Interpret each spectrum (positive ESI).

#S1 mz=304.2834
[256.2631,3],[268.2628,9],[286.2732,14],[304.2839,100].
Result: C17H38NO3+; most likely C17H37NO3 as [M+H]+. No structure assigned. Observed at 500 s.
Fragment ions: 256.2631 = C16H34NO+ (CH4O2 lost) | 268.2628 = C17H34NO+ (2 H2O lost) | 286.2732 = C17H36NO2+ (H2O lost) | 304.2839 = precursor

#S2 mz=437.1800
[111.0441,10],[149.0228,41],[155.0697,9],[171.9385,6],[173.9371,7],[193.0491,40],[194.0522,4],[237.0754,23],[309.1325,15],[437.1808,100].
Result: Fragments with one fitting formula: 111.0441 C6H7O2+. Observed at 502 s.

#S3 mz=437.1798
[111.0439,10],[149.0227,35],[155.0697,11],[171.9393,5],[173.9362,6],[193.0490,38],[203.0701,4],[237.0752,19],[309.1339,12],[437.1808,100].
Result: Tentative formulas, best first: C22H29O9+ 0.84. If right, neutral C22H28O9, [M+H]+. Under C22H29O9+: fragments: 309.1339 C16H21O6+, 237.0752 C12H13O5+, 203.0701 C12H11O3+, 193.0490 C10H9O4+, 155.0697 C8H11O3+, 149.0227 C8H5O3+, 111.0439 C6H7O2+. Observed at 506 s.

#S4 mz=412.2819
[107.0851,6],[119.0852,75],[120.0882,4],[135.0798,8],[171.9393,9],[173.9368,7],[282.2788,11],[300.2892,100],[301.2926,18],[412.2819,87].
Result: Tentative formulas, best first: C19H43NO6P+ 0.66. If right, neutral C19H42NO6P, [M+H]+. Under C19H43NO6P+: assigned ions: 300.2892 C18H38NO2+, 282.2788 C18H36NO+, 135.0798 C9H11O+, 119.0852 C9H11+, 107.0851 C8H11+. Observed at 518 s.

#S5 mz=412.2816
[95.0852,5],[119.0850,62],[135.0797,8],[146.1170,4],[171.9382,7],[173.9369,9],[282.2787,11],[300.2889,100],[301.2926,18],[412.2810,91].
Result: Tentative formulas, best first: C19H43NO6P+ 0.52. If right, neutral C19H42NO6P, [M+H]+. Under C19H43NO6P+: assigned ions: 300.2889 C18H38NO2+, 282.2787 C18H36NO+, 146.1170 C7H16NO2+, 135.0797 C9H11O+, 119.0850 C9H11+, 95.0852 C7H11+. Observed at 521 s.

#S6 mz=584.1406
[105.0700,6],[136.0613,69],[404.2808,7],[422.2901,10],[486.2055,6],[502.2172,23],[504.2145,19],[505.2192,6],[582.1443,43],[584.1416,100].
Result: Fragments with one fitting formula: 136.0613 C5H6N5+, 105.0700 C8H9+. Observed at 530 s.

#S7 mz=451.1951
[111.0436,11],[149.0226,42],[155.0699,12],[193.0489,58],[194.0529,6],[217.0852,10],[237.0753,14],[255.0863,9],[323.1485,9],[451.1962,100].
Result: Tentative composition C23H31O9+. Another ion of the same compound would help confirm this. Observed at 533 s.
Fragment ions: 111.0436 = C6H7O2+ | 149.0226 = C8H5O3+ | 155.0699 = C8H11O3+ | 193.0489 = C10H9O4+ | 217.0852 = C13H13O3+ | 237.0753 = C12H13O5+ | 255.0863 = C12H15O6+ | 323.1485 = C17H23O6+ | 451.1962 = precursor

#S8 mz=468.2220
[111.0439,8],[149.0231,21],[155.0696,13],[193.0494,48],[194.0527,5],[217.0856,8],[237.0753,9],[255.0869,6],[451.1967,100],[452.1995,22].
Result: C23H34NO9+; most likely C23H30O9 as [M+NH4]+. No structure assigned. Class: Carboxylic acids and derivatives. Observed at 533 s.
Fragment ions: 111.0439 = C6H7O2+ | 149.0231 = C8H5O3+ | 155.0696 = C8H11O3+ | 193.0494 = C10H9O4+ | 217.0856 = C13H13O3+ | 237.0753 = C12H13O5+ | 255.0869 = C12H15O6+ | 451.1967 = C23H31O9+ (NH3 lost)

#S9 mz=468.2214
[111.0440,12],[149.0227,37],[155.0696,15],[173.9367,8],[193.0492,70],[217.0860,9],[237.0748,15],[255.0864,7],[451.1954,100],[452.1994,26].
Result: C23H34NO9+; most likely C23H30O9 as [M+NH4]+. No structure assigned. Observed at 534 s.
Fragment ions: 111.0440 = C6H7O2+ | 149.0227 = C8H5O3+ | 155.0696 = C8H11O3+ | 193.0492 = C10H9O4+ | 217.0860 = C13H13O3+ | 237.0748 = C12H13O5+ | 255.0864 = C12H15O6+ | 451.1954 = C23H31O9+ (NH3 lost)

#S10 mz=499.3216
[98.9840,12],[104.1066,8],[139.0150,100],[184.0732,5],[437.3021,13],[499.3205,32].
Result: Tentative formulas, best first: C24H52O6PS+ 0.39. Fragments with one fitting formula: 104.1066 C5H14NO+. Observed at 616 s.

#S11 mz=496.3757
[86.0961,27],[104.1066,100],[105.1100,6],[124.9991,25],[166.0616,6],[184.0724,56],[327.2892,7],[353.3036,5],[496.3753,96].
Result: Likely the lipid LPC O-17:0 (C25H54NO6P, [M+H]+). Observed at 668 s.
Fragment ions: 86.0961 = C5H12N+ | 104.1066 = C5H14NO+ | 124.9991 = C2H6O4P+ | 166.0616 = C5H13NO3P+ | 184.0724 = C5H15NO4P+ | 327.2892 = C20H39O3+ | 353.3036 = C22H41O3+ | 496.3753 = precursor

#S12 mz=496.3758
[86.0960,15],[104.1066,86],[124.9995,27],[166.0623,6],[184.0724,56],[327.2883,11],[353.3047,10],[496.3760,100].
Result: Likely the lipid LPC O-17:0 (C25H54NO6P, [M+H]+). Observed at 671 s.
Fragment ions: 86.0960 = C5H12N+ | 104.1066 = C5H14NO+ | 124.9995 = C2H6O4P+ | 166.0623 = C5H13NO3P+ | 184.0724 = C5H15NO4P+ | 327.2883 = C20H39O3+ | 353.3047 = C22H41O3+ | 496.3760 = precursor

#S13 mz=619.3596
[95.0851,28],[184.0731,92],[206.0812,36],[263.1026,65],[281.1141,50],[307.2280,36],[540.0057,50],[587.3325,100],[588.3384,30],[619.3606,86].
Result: Precursor loses CH4O to 587.3325. Fragments with one fitting formula: 95.0851 C7H11+. Observed at 760 s.

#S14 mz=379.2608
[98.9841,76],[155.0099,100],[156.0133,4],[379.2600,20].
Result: Tentative composition C19H40O5P+. Observed at 824 s.
Fragment ions: 98.9841 = H4O4P+ | 155.0099 = C3H8O5P+ | 379.2600 = precursor

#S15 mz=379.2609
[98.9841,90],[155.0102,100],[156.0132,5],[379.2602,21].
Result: Tentative composition C19H40O5P+. Observed at 826 s.
Fragment ions: 98.9841 = H4O4P+ | 155.0102 = C3H8O5P+ | 379.2602 = precursor

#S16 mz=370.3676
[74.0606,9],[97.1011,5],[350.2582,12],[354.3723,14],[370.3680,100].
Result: Tentative composition C23H48NO2+. Observed at 841 s.

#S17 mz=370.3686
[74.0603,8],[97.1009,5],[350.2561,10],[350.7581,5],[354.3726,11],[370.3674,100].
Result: Tentative composition C23H48NO2+. Observed at 843 s.

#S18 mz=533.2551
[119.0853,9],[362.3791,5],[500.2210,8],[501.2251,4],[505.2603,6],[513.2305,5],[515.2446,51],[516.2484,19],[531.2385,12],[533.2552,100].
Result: C33H33N4O3+; most likely C33H32N4O3 as [M+H]+. No structure assigned. Observed at 893 s.
Fragment ions: 119.0853 = C9H11+ | 500.2210 = C32H28N4O2+• | 505.2603 = C32H33N4O2+ (CO lost) | 515.2446 = C33H31N4O2+ (H2O lost) | 533.2552 = precursor

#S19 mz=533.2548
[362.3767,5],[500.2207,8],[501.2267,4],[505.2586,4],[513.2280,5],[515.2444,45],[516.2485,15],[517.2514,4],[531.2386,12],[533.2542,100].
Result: C33H33N4O3+; most likely C33H32N4O3 as [M+H]+. No structure assigned. A better scan would help confirm this. Observed at 894 s.
Fragment ions: 500.2207 = C32H28N4O2+• | 505.2586 = C32H33N4O2+ (CO lost) | 515.2444 = C33H31N4O2+ (H2O lost) | 533.2542 = precursor

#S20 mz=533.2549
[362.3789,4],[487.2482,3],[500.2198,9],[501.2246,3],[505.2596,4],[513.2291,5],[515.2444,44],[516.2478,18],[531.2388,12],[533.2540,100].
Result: C33H33N4O3+; most likely C33H32N4O3 as [M+H]+. No structure assigned. A better scan would help confirm this. Observed at 896 s.
Fragment ions: 487.2482 = C32H31N4O+ (CH2O2 lost) | 500.2198 = C32H28N4O2+• | 505.2596 = C32H33N4O2+ (CO lost) | 515.2444 = C33H31N4O2+ (H2O lost) | 533.2540 = precursor

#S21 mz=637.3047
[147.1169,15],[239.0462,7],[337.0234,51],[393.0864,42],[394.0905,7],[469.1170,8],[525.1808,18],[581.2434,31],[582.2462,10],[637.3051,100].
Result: Tentative composition C33H51O8P2+. Observed at 897 s.
Fragment ions: 147.1169 = C11H15+ | 239.0462 = C11H12O4P+ | 337.0234 = C11H15O8P2+ | 393.0864 = C15H23O8P2+ | 469.1170 = C21H27O8P2+ | 525.1808 = C25H35O8P2+ | 581.2434 = C29H43O8P2+ (C4H8 lost) | 637.3051 = precursor
Candidates for C33H50O8P2 [M+H]+, with the chance of each: CC(C)(C)c1ccc(OP2(=O)OCC3(CO2)COP(=O)(Oc2ccc(C(C)(C)C)cc2C(C)(C)C)OC3)c(C(C)(C)C)c1 0.47 | other 0.53

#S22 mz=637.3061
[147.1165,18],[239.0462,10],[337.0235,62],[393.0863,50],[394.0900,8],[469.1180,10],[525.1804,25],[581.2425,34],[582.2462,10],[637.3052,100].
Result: Tentative composition C33H51O8P2+. Observed at 898 s.
Fragment ions: 147.1165 = C11H15+ | 239.0462 = C11H12O4P+ | 337.0235 = C11H15O8P2+ | 393.0863 = C15H23O8P2+ | 469.1180 = C21H27O8P2+ | 525.1804 = C25H35O8P2+ | 581.2425 = C29H43O8P2+ (C4H8 lost) | 637.3052 = precursor
Candidates for C33H50O8P2 [M+H]+, with the chance of each: CC(C)(C)c1ccc(OP2(=O)OCC3(CO2)COP(=O)(Oc2ccc(C(C)(C)C)cc2C(C)(C)C)OC3)c(C(C)(C)C)c1 0.47 | other 0.53

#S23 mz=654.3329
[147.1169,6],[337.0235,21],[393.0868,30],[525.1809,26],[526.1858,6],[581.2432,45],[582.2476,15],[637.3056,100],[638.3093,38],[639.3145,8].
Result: Tentative composition C33H54NO8P2+. This spectrum alone may not be enough to confirm it. Observed at 898 s.
Fragment ions: 147.1169 = C11H15+ | 337.0235 = C11H15O8P2+ | 393.0868 = C15H23O8P2+ | 525.1809 = C25H35O8P2+ | 581.2432 = C29H43O8P2+ (C4H11N lost) | 637.3056 = C33H51O8P2+ (NH3 lost)
Candidates for C33H50O8P2 [M+NH4]+, with the chance of each: CC(C)(C)c1ccc(OP2(=O)OCC3(CO2)COP(=O)(Oc2ccc(C(C)(C)C)cc2C(C)(C)C)OC3)c(C(C)(C)C)c1 0.30 | other 0.70

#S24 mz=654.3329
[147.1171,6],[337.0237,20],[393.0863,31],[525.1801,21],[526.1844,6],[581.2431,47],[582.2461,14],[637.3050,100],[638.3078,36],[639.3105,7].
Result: Tentative composition C33H54NO8P2+. This spectrum alone may not be enough to confirm it. Observed at 901 s.
Fragment ions: 147.1171 = C11H15+ | 337.0237 = C11H15O8P2+ | 393.0863 = C15H23O8P2+ | 525.1801 = C25H35O8P2+ | 581.2431 = C29H43O8P2+ (C4H11N lost) | 637.3050 = C33H51O8P2+ (NH3 lost)
Candidates for C33H50O8P2 [M+NH4]+, with the chance of each: CC(C)(C)c1ccc(OP2(=O)OCC3(CO2)COP(=O)(Oc2ccc(C(C)(C)C)cc2C(C)(C)C)OC3)c(C(C)(C)C)c1 0.25 | other 0.75

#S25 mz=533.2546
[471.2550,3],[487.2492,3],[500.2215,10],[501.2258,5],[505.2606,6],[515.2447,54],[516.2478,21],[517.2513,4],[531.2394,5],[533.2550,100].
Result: Tentative composition C33H33N4O3+. Observed at 908 s.
Fragment ions: 471.2550 = C32H31N4+ (CH2O3 lost) | 487.2492 = C32H31N4O+ (CH2O2 lost) | 500.2215 = C32H28N4O2+• | 505.2606 = C32H33N4O2+ (CO lost) | 515.2447 = C33H31N4O2+ (H2O lost) | 533.2550 = precursor

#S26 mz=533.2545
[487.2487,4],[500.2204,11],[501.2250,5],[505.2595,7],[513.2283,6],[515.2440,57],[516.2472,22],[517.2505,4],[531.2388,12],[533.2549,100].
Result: Tentative composition C33H33N4O3+. Observed at 911 s.
Fragment ions: 487.2487 = C32H31N4O+ (CH2O2 lost) | 500.2204 = C32H28N4O2+• | 505.2595 = C32H33N4O2+ (CO lost) | 515.2440 = C33H31N4O2+ (H2O lost) | 533.2549 = precursor

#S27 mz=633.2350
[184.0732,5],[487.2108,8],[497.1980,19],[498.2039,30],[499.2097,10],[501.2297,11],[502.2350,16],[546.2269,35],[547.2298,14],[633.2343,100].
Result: Tentative formulas, best first: C32H41O11S+ 0.08. Observed at 924 s.

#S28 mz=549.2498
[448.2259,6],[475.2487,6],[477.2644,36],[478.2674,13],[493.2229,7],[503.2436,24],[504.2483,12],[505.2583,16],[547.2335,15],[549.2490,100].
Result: C33H33N4O4+; most likely C33H32N4O4 as [M+H]+. No structure assigned. Class: Tetrapyrroles and derivatives. Observed at 927 s.
Fragment ions: 448.2259 = C31H30NO2+ | 475.2487 = C31H31N4O+ (C2H2O3 lost) | 477.2644 = C31H33N4O+ (C2O3 lost) | 493.2229 = C30H29N4O3+ (C3H4O lost) | 503.2436 = C32H31N4O2+ (CH2O2 lost) | 505.2583 = C32H33N4O2+ (CO2 lost) | 549.2490 = precursor
Candidates for C33H32N4O4 [M+H]+, with the chance of each: C=Cc1c(C)c2cc3nc4c5c6nc(cc7[nH]c(cc1[nH]2)c(C)c7CC)C(C)=C6C(=O)OC5(O)C(=O)CCC4C3C 0.10 | C=CC1=C(C)c2cc3[nH]c(c4c5[nH]c(cc6nc(cc1n2)C(C)=C6CC)c(C)c5C(=O)OC4=O)C(CCC=O)C3C (in silico) 0.09 | other 0.81

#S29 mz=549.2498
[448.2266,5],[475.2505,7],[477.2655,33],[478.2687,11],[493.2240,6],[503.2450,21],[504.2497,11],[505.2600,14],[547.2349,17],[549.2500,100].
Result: C33H33N4O4+; most likely C33H32N4O4 as [M+H]+. No structure assigned. Observed at 930 s.
Fragment ions: 448.2266 = C31H30NO2+ | 477.2655 = C31H33N4O+ (C2O3 lost) | 503.2450 = C32H31N4O2+ (CH2O2 lost) | 505.2600 = C32H33N4O2+ (CO2 lost) | 549.2500 = precursor
Candidates for C33H32N4O4 [M+H]+, with the chance of each: C=Cc1c(C)c2cc3nc4c5c6nc(cc7[nH]c(cc1[nH]2)c(C)c7CC)C(C)=C6C(=O)OC5(O)C(=O)CCC4C3C 0.10 | C=CC1=C(C)c2cc3[nH]c(c4c5[nH]c(cc6nc(cc1n2)C(C)=C6CC)c(C)c5C(=O)OC4=O)C(CCC=O)C3C (in silico) 0.09 | other 0.81

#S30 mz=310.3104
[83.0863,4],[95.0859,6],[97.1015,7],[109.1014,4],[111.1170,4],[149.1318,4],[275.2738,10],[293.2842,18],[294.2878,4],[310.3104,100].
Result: C20H40NO+; most likely C20H39NO as [M+H]+. No structure assigned. Observed at 930 s.
Fragment ions: 83.0863 = C6H11+ | 95.0859 = C7H11+ | 97.1015 = C7H13+ | 109.1014 = C8H13+ | 111.1170 = C8H15+ | 149.1318 = C11H17+ | 275.2738 = C20H35+ (H2O + NH3 lost) | 293.2842 = C20H37O+ (NH3 lost) | 310.3104 = precursor

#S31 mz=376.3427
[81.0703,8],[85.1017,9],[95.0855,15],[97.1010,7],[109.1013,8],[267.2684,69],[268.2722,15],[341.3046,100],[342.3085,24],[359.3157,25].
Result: Likely the lipid MG 18:0 (C21H42O4, [M+NH4]+). Observed at 934 s.
Fragment ions: 81.0703 = C6H9+ | 85.1017 = C6H13+ | 95.0855 = C7H11+ | 97.1010 = C7H13+ | 109.1013 = C8H13+ | 267.2684 = C18H35O+ | 341.3046 = C21H41O3+ (H2O + NH3 lost) | 359.3157 = C21H43O4+ (NH3 lost)

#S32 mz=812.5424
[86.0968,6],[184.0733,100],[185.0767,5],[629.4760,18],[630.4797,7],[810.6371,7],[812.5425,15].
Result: C44H79NO10P+; most likely C44H78NO10P as [M+H]+. No structure assigned. Class: Glycerophospholipids. A better scan would help confirm this. Observed at 944 s.
Fragment ions: 86.0968 = C5H12N+ | 184.0733 = C5H15NO4P+ | 812.5425 = precursor

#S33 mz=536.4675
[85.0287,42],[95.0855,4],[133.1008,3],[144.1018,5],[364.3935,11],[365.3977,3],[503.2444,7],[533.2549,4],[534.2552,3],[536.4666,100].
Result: Tentatively the lipid CAR 26:2 (C33H61NO4, [M+H]+). Observed at 961 s.
Fragment ions: 85.0287 = C4H5O2+ | 95.0855 = C7H11+ | 133.1008 = C10H13+ | 144.1018 = C7H14NO2+ | 364.3935 = C25H50N+ | 536.4666 = precursor

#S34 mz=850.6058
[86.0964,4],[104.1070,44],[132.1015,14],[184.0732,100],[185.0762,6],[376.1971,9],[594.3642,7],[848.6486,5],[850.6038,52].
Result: Fragments with one fitting formula: 132.1015 C6H14NO2+, 104.1070 C5H14NO+. Observed at 973 s.

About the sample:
Organism or sample type: Stylissa (sponge)
Preparation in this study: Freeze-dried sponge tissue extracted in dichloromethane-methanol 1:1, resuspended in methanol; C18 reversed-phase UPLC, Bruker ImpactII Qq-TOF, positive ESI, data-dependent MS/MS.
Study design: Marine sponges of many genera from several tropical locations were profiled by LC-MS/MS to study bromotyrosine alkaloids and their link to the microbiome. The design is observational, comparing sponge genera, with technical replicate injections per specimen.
Sample metadata: material: frozen sponge tissue; extract: dichloromethane-methanol (1:1); setting: Guam; method: C18 reversed phase, positive ESI, Bruker ImpactII Qq-TOF
Title: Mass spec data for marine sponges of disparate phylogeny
